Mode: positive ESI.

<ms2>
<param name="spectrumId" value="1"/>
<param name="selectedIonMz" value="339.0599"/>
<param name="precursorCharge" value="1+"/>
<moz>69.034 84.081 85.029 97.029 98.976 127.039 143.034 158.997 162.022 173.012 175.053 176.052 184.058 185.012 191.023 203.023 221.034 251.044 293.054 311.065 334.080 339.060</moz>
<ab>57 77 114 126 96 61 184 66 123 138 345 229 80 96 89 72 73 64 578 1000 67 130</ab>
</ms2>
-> Likely metal adduct ion. This scan alone may not settle the call. Confidence 0.71. tR 20 s.

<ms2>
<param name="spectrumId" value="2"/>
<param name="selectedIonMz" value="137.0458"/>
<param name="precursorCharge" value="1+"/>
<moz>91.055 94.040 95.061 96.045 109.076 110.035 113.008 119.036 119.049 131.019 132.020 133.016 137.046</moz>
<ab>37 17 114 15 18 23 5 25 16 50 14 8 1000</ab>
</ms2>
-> Ion C5H5N4O+, likely [M+H]+ of C5H4N4O; structure open. tR 20 s.

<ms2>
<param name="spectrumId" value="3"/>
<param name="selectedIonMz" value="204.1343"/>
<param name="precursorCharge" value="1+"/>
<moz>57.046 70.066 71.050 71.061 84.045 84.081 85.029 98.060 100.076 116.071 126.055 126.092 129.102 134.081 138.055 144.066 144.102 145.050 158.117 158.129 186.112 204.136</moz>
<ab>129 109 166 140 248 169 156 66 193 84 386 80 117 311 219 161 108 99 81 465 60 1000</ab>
<assignment>"C2H5N2+" "C4H8N+" "C4H7O+" "C3H7N2+" "C4H6NO+" "C5H10N+" "C4H5O2+" "C5H8NO+" "C5H10NO+" "C5H10NO2+" "C6H8NO2+" "C7H12NO+" "C6H13N2O+" "C5H12NO3+" "" "C6H10NO3+" "C7H14NO2+" "" "" "C7H16N3O+" "" "precursor"</assignment>
</ms2>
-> Ion C8H18N3O3+, likely [M+H]+ of C8H17N3O3; structure open. Confidence 0.88. tR 22 s.
Ranked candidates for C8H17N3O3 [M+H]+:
CN=C(NC)NCCCC(O)C(=O)O (in silico) (15%)
something else (85%)

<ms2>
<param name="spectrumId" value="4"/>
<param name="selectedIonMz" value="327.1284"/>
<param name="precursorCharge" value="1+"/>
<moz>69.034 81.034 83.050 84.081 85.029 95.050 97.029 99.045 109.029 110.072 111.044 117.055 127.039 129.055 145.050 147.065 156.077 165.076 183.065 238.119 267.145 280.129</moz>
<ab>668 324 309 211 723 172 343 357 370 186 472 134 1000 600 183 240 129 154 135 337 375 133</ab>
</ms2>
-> Neutral losses: C6H10O5 to 165.076, C6H12O6 to 147.065. Small ions: 156.077 C6H10N3O2+, 145.050 C6H9O4+, 129.055 C6H9O3+, 127.039 C6H7O3+, 117.055 C5H9O3+, 111.044 C6H7O2+, 110.072 C5H8N3+, 109.029 C6H5O2+, 99.045 C5H7O2+, 97.029 C5H5O2+, 95.050 C6H7O+, 85.029 C4H5O2+, 84.081 C5H10N+, 83.050 C5H7O+, 81.034 C5H5O+, 69.034 C4H5O+. Possible markers: 110.072 (histidine immonium), 84.081 (lysine or pipecolate immonium). No confident formula. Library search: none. tR 23 s.

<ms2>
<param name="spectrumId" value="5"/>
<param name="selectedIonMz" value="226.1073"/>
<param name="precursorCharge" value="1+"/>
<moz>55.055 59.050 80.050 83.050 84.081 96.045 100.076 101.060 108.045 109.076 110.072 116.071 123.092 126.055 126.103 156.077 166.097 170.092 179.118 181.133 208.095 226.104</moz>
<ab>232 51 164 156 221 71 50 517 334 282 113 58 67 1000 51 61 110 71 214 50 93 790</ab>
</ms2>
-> Neutral losses: C6H10O4 to 80.050. Tentative formulas, best first: C11H16NO4+, score 0.91. Top candidate: [M+H]+ of C11H15NO4. Assuming C11H16NO4+: main product ions: 126.055 C6H8NO2+, 116.071 C5H10NO2+, 108.045 C6H6NO+, 101.060 C5H9O2+, 100.076 C5H10NO+, 96.045 C5H6NO+, 84.081 C5H10N+, 83.050 C5H7O+, 80.050 C5H6N+, 59.050 C3H7O+, 55.055 C4H7+. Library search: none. tR 24 s.

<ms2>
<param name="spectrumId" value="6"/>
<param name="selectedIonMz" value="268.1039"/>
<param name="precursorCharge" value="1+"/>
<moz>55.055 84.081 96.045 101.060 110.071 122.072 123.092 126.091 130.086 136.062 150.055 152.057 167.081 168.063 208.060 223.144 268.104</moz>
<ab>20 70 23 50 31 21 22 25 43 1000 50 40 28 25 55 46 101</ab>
<assignment>"" "C5H10N+" "" "C5H9O2+" "" "" "" "" "C6H12NO2+" "C5H6N5+ protonated adenine" "C8H8NO2+" "" "" "" "" "" "precursor"</assignment>
</ms2>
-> Likely Adenosine, Nc1ncnc2c1ncn2C1OC(CO)C(O)C1O (C10H13N5O4, [M+H]+). Confidence 0.71. tR 24 s.
Ranked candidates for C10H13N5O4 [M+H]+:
Adenosine, Nc1ncnc2c1ncn2C1OC(CO)C(O)C1O (71%)
something else (29%)

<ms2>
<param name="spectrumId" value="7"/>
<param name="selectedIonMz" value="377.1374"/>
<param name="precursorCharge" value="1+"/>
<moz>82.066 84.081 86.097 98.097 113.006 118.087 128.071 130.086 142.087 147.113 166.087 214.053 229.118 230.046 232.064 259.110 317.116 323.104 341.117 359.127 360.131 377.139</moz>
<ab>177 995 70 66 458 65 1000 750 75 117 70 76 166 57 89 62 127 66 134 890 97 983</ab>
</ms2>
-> Neutral losses: H2O to 359.127, 2 H2O to 341.117, C2H4O2 to 317.116. Tentative formulas, best first: C15H25N2O7S+, score 0.79; C18H22ClN4O3+, score 0.19. Top candidate: [M+H]+ of C15H24N2O7S. Assuming C15H25N2O7S+: main product ions: 359.127 C15H23N2O6S+, 341.117 C15H21N2O5S+, 317.116 C13H21N2O5S+, 232.064 C9H14NO4S+, 214.053 C9H12NO3S+, 166.087 C9H12NO2+, 147.113 C6H15N2O2+, 142.087 C7H12NO2+, 130.086 C6H12NO2+, 128.071 C6H10NO2+, 118.087 C5H12NO2+, 113.006 C5H5OS+, 98.097 C6H12N+, 86.097 C5H12N+, 84.081 C5H10N+, 82.066 C5H8N+. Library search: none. tR 24 s.

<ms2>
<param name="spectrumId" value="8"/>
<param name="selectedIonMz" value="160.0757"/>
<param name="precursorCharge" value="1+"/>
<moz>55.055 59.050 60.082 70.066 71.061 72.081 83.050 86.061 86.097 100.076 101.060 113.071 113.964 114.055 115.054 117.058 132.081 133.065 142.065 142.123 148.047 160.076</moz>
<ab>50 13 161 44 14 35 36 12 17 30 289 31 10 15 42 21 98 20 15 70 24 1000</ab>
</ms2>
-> Ion C10H10NO+, likely [M+H]+ of C10H9NO; structure open. tR 25 s.

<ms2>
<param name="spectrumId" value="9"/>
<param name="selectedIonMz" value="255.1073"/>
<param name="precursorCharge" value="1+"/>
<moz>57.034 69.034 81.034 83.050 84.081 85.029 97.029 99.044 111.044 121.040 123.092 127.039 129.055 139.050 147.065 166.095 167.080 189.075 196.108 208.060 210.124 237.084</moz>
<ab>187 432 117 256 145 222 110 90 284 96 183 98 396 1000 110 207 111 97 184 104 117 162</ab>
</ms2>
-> Small ions: 139.050 C6H7N2O2+, 123.092 C7H11N2+, 111.044 C6H7O2+, 99.044 C5H7O2+, 97.029 C5H5O2+, 85.029 C4H5O2+, 83.050 C5H7O+, 81.034 C5H5O+, 69.034 C4H5O+. No confident formula. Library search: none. tR 25 s.

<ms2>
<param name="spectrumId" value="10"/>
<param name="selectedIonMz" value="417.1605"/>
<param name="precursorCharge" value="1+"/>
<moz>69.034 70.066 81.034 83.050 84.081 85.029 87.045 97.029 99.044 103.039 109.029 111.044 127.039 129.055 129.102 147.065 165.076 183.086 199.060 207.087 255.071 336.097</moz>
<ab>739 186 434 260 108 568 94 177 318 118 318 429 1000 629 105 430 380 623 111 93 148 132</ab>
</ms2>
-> Small ions: 147.065 C6H11O4+, 129.102 C6H13N2O+, 129.055 C6H9O3+, 127.039 C6H7O3+, 111.044 C6H7O2+, 109.029 C6H5O2+, 103.039 C4H7O3+, 99.044 C5H7O2+, 97.029 C5H5O2+, 87.045 C4H7O2+, 85.029 C4H5O2+, 84.081 C5H10N+, 83.050 C5H7O+, 81.034 C5H5O+. No confident formula. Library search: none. tR 25 s.

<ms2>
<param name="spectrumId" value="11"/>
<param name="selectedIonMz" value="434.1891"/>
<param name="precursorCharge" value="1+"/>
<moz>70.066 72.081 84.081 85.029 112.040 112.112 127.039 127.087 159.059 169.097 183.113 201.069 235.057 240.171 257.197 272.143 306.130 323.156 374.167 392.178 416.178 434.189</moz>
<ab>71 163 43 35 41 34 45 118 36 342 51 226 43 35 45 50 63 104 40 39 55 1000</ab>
<assignment>"C4H8N+" "C4H10N+" "C5H10N+" "C4H5O2+" "C5H6NO2+" "C7H14N+" "C6H7O3+" "C6H11N2O+" "C6H11N2OS+" "C8H13N2O2+" "C9H15N2O2+" "C8H13N2O2S+" "C8H15N2O2S2+" "C12H22N3O2+" "C12H25N4O2+" "C12H22N3O2S+" "C12H24N3O2S2+" "" "" "C15H30N5O3S2+" "C17H30N5O3S2+" "precursor"</assignment>
</ms2>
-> Ion C17H32N5O4S2+, likely [M+H]+ of C17H31N5O4S2; structure open. Confidence 0.85. tR 25 s.

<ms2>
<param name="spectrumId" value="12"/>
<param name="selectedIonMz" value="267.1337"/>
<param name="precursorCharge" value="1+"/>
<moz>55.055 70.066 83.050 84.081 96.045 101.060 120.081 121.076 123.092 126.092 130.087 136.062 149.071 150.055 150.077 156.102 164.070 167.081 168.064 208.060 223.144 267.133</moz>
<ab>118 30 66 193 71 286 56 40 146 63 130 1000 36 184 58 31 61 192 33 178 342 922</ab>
<assignment>"C4H7+" "" "C5H7O+" "C5H10N+" "C5H6NO+" "C5H9O2+" "C8H10N+" "C7H9N2+" "C7H11N2+" "C7H12NO+" "C6H12NO2+" "" "" "C8H8NO2+" "C5H12NO4+" "" "C9H10NO2+" "C8H11N2O2+" "" "C10H10NO4+" "C12H19N2O2+" "precursor"</assignment>
</ms2>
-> Best ion formula, uncertain: C13H19N2O4+. This scan alone may not settle the call. Confidence 0.81. tR 26 s.

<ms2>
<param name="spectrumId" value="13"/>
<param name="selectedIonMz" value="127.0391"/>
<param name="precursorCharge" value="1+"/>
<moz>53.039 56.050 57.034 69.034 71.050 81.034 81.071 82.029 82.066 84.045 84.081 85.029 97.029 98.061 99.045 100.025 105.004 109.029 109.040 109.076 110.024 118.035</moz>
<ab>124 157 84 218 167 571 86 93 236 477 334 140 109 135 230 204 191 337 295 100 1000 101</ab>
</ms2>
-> Neutral losses: H2O to 109.029, CO to 99.045, C2H2O to 85.029, CH2O2 to 81.034. Small ions: 109.029 C6H5O2+, 99.045 C5H7O2+, 97.029 C5H5O2+, 85.029 C4H5O2+, 82.029 C4H4NO+, 81.034 C5H5O+, 71.050 C4H7O+. No confident formula. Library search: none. tR 27 s.

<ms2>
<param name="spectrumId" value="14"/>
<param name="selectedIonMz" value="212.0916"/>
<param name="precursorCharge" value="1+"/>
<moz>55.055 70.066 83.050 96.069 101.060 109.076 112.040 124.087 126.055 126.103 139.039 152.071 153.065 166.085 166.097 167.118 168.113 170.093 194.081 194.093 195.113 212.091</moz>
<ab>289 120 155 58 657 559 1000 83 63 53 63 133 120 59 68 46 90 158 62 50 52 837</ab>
<assignment>"C4H7+" "C4H8N+" "C5H7O+" "" "C5H9O2+" "" "C5H6NO2+" "" "C6H8NO2+" "" "C7H7O3+" "C8H10NO2+" "" "" "" "" "" "" "C10H12NO3+" "" "" "precursor"</assignment>
</ms2>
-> Ion C10H14NO4+, likely [M+H]+ of C10H13NO4; structure open. Confidence 0.82. tR 27 s.

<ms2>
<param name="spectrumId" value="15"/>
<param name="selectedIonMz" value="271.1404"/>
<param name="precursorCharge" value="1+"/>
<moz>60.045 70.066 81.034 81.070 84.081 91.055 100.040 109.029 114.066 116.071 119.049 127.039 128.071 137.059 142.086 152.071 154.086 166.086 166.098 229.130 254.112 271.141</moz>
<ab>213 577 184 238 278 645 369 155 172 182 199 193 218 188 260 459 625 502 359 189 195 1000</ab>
<assignment>"C2H6NO+" "C4H8N+" "C5H5O+" "C6H9+" "C5H10N+" "C7H7+" "C4H6NO2+" "C6H5O2+" "C4H8N3O+" "C5H10NO2+" "C8H7O+" "C6H7O3+" "C6H10NO2+" "C8H9O2+" "C7H12NO2+" "C8H10NO2+" "C8H12NO2+" "C9H12NO2+" "C8H12N3O+" "C9H17N4O3+" "" "precursor"</assignment>
</ms2>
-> Composition C11H19N4O4+; not identified further. This scan alone may not settle the call. Confidence 0.95. tR 27 s.

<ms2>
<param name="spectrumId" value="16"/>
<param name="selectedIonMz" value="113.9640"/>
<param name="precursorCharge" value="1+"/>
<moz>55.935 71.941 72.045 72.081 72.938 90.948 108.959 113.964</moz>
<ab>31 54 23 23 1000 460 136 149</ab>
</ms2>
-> Likely iron adduct ion: FeC2H4NO+. Confidence 0.97. tR 28 s.

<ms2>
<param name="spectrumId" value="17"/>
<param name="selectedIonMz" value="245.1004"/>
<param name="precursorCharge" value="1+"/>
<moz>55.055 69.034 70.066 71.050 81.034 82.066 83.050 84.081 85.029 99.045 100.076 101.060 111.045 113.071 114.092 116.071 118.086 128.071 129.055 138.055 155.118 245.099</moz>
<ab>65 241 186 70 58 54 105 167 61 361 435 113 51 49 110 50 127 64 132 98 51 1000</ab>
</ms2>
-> Small ions: 138.055 C7H8NO2+, 129.055 C6H9O3+, 128.071 C6H10NO2+, 116.071 C5H10NO2+, 114.092 C6H12NO+, 113.071 C5H9N2O+, 101.060 C5H9O2+, 100.076 C5H10NO+, 84.081 C5H10N+, 82.066 C5H8N+, 81.034 C5H5O+, 71.050 C4H7O+. Possible markers: 84.081 (lysine or pipecolate immonium). No confident formula. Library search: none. tR 28 s.

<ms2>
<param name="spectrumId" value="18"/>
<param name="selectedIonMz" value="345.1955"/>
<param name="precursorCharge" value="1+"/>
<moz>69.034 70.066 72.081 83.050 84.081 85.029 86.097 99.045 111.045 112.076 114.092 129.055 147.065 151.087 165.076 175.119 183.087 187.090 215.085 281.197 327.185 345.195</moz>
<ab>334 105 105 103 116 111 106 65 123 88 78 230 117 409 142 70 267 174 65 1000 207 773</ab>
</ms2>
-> Neutral losses: H2O to 327.185. Small ions: 151.087 C8H11N2O+, 129.055 C6H9O3+, 114.092 C6H12NO+, 112.076 C6H10NO+, 111.045 C6H7O2+, 99.045 C5H7O2+, 86.097 C5H12N+, 85.029 C4H5O2+, 84.081 C5H10N+, 83.050 C5H7O+. No confident formula. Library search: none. tR 28 s.

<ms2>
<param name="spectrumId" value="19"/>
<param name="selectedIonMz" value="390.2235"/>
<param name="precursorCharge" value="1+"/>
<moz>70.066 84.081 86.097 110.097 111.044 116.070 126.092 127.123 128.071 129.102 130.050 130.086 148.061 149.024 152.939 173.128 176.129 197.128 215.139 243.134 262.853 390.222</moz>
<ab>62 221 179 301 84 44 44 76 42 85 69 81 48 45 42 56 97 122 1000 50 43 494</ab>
<assignment>"C4H8N+" "C5H10N+" "C5H12N+" "C7H12N+" "C6H7O2+" "C5H10NO2+" "C7H12NO+" "C7H15N2+" "C6H10NO2+" "C6H13N2O+" "C5H8NO3+" "C6H12NO2+" "C5H10NO4+" "C8H5O3+" "" "C8H17N2O2+" "C8H18NO3+" "C10H17N2O2+" "C10H19N2O3+" "C11H19N2O4+" "" "precursor"</assignment>
</ms2>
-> Best ion formula, uncertain: C17H32N3O7+. Confidence 0.55. tR 28 s.

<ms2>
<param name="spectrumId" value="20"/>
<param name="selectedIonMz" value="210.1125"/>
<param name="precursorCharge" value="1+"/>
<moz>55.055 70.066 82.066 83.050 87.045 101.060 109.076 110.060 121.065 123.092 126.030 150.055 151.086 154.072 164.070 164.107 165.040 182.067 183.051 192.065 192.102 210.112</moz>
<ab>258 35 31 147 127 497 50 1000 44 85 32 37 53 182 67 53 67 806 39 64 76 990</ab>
<assignment>"C4H7+" "" "" "C5H7O+" "C4H7O2+" "C5H9O2+" "" "C6H8NO+" "C8H9O+" "" "" "" "" "" "C9H10NO2+" "C10H14NO+" "" "" "" "" "C11H14NO2+" "precursor"</assignment>
</ms2>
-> Ion C11H16NO3+, likely [M+H]+ of C11H15NO3; structure open. Confidence 0.80. tR 29 s.

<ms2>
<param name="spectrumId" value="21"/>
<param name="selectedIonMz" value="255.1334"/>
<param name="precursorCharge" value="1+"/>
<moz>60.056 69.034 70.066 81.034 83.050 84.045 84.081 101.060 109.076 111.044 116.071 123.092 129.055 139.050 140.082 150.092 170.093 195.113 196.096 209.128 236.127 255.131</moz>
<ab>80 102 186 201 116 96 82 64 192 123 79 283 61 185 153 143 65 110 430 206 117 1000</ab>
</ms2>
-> Neutral losses: CH2O2 to 209.128, C2H4O2 to 195.113, C5H8O4 to 123.092, C6H10O4 to 109.076. Small ions: 150.092 C9H12NO+, 139.050 C6H7N2O2+, 129.055 C6H9O3+, 123.092 C7H11N2+, 116.071 C5H10NO2+, 111.044 C6H7O2+, 109.076 C6H9N2+, 101.060 C5H9O2+, 84.081 C5H10N+, 84.045 C4H6NO+, 83.050 C5H7O+, 81.034 C5H5O+, 70.066 C4H8N+, 69.034 C4H5O+. Possible markers: 84.081 (lysine or pipecolate immonium), 84.045 (glutamate or glutamine fragment), 70.066 (proline immonium). No confident formula. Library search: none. tR 30 s.

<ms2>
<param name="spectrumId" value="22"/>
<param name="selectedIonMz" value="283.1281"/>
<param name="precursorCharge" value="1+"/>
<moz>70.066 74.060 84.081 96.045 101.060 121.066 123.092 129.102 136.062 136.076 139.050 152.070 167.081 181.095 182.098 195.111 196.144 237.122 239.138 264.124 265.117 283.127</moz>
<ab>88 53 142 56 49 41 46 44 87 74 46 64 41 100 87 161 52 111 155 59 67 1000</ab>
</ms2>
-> Neutral losses: H2O to 265.117, CO2 to 239.138, CH2O2 to 237.122. Small ions: 139.050 C6H7N2O2+, 136.076 C8H10NO+, 136.062 C5H6N5+, 123.092 C7H11N2+, 101.060 C5H9O2+, 84.081 C5H10N+, 74.060 C3H8NO+, 70.066 C4H8N+. Possible markers: 136.076 (tyrosine immonium), 136.062 (protonated adenine), 84.081 (lysine or pipecolate immonium). No confident formula. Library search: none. tR 31 s.

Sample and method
Species: Rattus norvegicus
Instrument: Q Exactive
Sample metadata: method: C18 reverse phase, positive mode, Q Exactive; strain: Sprague Dawley; extract: methanol-water methanol-water (1:1); latitude and longitude as deposited: 42.06 N, 87.67 W; material: feces; time: time point 2; treatment: prebiotic diet (GOS and polydextrose)
Study: ONR Primary - Stool and Plasma
